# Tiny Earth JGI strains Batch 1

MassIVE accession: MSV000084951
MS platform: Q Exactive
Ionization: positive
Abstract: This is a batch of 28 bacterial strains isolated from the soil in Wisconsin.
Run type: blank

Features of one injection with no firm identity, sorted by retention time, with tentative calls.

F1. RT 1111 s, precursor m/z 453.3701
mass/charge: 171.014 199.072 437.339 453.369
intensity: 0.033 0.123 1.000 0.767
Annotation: Ranked ion formulas (unconfirmed): C26H49N2O4+, score 0.80. If right, neutral C26H48N2O4, [M+H]+. Assuming C26H49N2O4+: fragments: 437.339 C25H45N2O4+, 199.072 C8H11N2O4+.

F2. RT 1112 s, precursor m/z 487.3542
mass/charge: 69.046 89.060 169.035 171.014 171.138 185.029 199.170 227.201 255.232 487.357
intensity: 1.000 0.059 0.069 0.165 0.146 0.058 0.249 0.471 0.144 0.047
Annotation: Tentative composition C29H47N2O4+. (p = 0.59).
Annotated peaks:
  69.046 = C3H5N2+
  171.138 = C10H19O2+
  199.170 = C12H23O2+
  227.201 = C14H27O2+
  255.232 = C16H31O2+
  487.357 = C29H47N2O4+ (precursor)

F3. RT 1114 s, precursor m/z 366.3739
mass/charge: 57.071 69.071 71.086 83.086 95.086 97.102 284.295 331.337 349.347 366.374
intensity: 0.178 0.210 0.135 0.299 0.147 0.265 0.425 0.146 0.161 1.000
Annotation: Tentatively the lipid FA 24:1 amide (C24H47NO, [M+H]+). (p = 0.55).
Annotated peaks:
  57.071 = C4H9+
  69.071 = C5H9+
  71.086 = C5H11+
  83.086 = C6H11+
  95.086 = C7H11+
  97.102 = C7H13+
  284.295 = C18H38NO+ loss of C6H10
  331.337 = C24H43+ loss of H2O + NH3
  349.347 = C24H45O+ loss of NH3
  366.374 = C24H48NO+ (precursor)
